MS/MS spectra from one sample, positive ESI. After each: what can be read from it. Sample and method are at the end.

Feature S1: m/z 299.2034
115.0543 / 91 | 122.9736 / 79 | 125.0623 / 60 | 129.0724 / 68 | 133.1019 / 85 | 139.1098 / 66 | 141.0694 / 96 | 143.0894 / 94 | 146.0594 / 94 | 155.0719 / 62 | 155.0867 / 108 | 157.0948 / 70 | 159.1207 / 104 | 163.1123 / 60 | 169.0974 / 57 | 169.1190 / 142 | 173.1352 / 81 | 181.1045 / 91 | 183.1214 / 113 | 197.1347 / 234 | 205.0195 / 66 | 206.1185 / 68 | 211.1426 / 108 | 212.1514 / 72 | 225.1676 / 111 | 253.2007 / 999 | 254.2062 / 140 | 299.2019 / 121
Fragments with one fitting formula: 163.1123 C11H15O+, 133.1019 C10H13+. Formula: undetermined. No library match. RT = 4.1 min

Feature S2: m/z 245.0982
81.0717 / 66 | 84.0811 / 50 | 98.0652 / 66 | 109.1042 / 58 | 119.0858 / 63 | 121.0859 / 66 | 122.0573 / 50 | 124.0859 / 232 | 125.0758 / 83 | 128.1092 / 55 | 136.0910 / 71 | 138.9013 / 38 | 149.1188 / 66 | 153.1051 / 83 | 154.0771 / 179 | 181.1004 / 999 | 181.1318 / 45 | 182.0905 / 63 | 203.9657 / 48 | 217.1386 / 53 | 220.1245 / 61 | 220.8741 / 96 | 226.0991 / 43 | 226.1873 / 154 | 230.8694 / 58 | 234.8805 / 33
Fragments with one fitting formula: 121.0859 C5H13O3+, 119.0858 C9H11+. Formula: undetermined. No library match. RT = 9.1 min

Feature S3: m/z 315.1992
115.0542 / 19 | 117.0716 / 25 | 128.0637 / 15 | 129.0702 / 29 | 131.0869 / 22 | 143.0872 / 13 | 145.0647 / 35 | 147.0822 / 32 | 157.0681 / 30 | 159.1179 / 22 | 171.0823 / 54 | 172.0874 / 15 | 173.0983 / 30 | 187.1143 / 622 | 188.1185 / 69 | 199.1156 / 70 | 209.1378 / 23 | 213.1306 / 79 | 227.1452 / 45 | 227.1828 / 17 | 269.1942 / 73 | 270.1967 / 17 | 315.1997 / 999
Losses from the precursor: CH2O2 to 269.1942. Formula candidates: C17H31O3S+ (score 0.51, explains 77%). If C17H31O3S+: main product ions: 269.1942 C16H29OS+, 227.1452 C13H23OS+, 213.1306 C12H21OS+, 199.1156 C11H19OS+, 187.1143 C10H19OS+, 173.0983 C9H17OS+, 171.0823 C9H15OS+, 157.0681 C8H13OS+, 147.0822 C7H15OS+, 145.0647 C10H9O+, 129.0702 C10H9+. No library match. RT = 4.4 min

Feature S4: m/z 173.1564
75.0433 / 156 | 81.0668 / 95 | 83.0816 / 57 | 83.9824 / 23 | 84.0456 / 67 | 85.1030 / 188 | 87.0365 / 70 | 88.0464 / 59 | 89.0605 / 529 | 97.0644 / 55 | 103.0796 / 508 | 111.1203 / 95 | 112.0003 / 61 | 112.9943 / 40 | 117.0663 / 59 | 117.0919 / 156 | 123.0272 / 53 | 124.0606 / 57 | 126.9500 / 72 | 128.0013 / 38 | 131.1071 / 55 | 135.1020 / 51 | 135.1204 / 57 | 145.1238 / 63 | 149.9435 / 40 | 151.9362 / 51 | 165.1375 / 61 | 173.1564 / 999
Losses from the precursor: C2H4 to 145.1238. Fragments with one fitting formula: 89.0605 C4H9O2+. Formula: undetermined. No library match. RT = 4.2 min

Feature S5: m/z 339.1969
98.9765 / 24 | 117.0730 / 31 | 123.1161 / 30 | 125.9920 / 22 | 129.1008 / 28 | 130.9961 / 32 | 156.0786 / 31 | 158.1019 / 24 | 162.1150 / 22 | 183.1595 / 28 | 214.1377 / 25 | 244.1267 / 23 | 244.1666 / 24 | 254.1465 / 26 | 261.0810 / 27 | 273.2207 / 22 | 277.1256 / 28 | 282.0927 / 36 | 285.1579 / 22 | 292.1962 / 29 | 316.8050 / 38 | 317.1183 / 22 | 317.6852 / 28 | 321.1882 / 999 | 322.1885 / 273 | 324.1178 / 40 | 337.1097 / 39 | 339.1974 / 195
Formula candidates: C19H31O3S+ (score 0.08, explains 40%). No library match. RT = 4.3 min

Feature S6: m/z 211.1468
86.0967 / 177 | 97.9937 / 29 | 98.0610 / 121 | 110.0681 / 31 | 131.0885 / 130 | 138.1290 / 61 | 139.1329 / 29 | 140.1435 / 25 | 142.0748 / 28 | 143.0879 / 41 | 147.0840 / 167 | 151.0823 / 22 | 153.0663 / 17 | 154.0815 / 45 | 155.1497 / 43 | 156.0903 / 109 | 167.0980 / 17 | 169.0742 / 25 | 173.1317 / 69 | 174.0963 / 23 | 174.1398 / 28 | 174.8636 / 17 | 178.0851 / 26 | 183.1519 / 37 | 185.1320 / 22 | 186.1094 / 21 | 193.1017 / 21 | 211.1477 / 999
Losses from the precursor: CO to 183.1519. Fragments with one fitting formula: 173.1317 C13H17+, 98.0610 C5H8NO+. Formula: undetermined. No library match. RT = 5.3 min

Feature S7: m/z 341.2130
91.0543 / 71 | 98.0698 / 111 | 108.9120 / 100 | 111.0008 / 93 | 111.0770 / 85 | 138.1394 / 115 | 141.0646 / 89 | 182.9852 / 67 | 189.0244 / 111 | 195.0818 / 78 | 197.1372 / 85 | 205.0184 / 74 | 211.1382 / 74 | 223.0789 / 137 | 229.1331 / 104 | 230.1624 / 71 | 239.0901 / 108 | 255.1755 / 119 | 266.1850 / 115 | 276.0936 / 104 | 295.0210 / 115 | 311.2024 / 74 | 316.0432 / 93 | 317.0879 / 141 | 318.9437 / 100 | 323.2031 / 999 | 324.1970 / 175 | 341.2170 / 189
Losses from the precursor: H2O to 323.2031. Fragments with one fitting formula: 91.0543 C7H7+. Formula: undetermined. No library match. RT = 4.6 min

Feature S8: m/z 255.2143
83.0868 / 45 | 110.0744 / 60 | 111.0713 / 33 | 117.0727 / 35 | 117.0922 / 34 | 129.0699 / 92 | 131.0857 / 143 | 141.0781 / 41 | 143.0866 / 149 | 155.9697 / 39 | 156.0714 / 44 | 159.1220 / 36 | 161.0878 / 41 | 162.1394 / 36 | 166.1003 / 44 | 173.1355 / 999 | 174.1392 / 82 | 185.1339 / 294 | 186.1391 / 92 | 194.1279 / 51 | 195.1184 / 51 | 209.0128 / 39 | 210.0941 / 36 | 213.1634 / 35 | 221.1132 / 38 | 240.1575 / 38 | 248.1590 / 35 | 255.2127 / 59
Ion formula probably C16H31S+. Confidence 0.53. RT = 5.3 min.
Peak assignments: 255.2127 = precursor; 185.1339 = C11H21S+ loss of C5H10; 173.1355 = C10H21S+ loss of C6H10

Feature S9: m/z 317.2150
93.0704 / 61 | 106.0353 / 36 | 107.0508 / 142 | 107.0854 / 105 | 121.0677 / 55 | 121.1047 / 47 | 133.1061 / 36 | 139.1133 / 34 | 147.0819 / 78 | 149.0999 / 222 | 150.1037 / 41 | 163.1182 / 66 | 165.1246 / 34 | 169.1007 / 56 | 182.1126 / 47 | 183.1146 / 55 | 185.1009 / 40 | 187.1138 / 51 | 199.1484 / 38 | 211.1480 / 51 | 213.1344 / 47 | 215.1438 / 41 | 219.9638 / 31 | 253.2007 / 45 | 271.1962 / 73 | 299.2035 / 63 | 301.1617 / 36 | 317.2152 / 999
Losses from the precursor: H2O to 299.2035. Fragments with one fitting formula: 107.0854 C8H11+, 93.0704 C7H9+. Formula: undetermined. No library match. RT = 4.3 min

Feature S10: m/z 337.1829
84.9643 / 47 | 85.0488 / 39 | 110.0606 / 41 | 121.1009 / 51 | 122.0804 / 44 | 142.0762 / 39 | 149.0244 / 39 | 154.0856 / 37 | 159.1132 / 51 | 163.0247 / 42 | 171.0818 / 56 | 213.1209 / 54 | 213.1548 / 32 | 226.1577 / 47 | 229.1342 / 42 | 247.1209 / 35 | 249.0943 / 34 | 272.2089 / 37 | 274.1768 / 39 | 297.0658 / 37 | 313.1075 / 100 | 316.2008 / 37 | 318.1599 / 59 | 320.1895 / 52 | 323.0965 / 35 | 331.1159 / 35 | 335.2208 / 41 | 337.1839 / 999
Fragments with one fitting formula: 122.0804 C4H12NO3+, 121.1009 C9H13+, 110.0606 C6H8NO+. Formula: undetermined. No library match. RT = 4.4 min

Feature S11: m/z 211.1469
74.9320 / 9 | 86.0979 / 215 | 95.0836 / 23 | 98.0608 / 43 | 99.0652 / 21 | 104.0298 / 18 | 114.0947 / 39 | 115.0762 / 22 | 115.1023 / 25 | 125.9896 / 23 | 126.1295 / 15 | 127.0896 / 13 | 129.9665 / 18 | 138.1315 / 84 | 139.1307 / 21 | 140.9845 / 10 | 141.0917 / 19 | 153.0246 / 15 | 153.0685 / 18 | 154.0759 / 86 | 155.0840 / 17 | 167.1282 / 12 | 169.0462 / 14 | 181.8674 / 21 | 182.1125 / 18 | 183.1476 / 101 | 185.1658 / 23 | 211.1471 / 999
Fragments with one fitting formula: 115.0762 C6H11O2+. Formula: undetermined. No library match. RT = 4.6 min

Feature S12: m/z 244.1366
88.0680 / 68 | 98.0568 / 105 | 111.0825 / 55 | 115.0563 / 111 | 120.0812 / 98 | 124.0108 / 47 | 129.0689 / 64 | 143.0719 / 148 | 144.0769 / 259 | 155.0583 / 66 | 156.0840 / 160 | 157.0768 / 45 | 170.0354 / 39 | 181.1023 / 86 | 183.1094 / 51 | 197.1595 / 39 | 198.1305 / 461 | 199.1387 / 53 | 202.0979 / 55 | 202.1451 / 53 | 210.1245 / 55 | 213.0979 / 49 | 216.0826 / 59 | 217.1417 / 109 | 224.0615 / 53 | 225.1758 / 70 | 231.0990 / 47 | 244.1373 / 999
Ion formula probably C12H22NO2S+. RT = 3.9 min

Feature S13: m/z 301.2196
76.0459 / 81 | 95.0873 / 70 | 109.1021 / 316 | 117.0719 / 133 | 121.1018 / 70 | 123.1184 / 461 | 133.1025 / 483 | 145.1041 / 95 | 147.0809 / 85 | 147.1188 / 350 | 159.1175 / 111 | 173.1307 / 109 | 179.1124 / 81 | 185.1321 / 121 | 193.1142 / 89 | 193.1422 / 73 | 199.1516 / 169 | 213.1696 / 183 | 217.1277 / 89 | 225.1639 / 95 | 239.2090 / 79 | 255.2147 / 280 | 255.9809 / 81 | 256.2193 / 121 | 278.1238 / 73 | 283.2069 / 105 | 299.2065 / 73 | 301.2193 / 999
Ion formula probably C17H33O2S+. RT = 4.6 min

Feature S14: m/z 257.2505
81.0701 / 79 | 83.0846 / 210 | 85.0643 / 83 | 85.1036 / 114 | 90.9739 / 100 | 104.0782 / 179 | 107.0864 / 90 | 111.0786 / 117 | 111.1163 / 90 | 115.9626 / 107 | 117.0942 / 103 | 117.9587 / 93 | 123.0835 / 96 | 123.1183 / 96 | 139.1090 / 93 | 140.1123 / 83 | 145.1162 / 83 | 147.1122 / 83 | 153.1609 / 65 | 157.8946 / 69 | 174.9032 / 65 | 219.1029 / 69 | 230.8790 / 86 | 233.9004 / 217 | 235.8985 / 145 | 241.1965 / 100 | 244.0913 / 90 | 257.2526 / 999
Formula: undetermined. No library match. RT = 6.7 min

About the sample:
MS platform: maXis
Method: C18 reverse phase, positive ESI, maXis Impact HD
Run type: blank
Data set: HMP cultures full set
Repository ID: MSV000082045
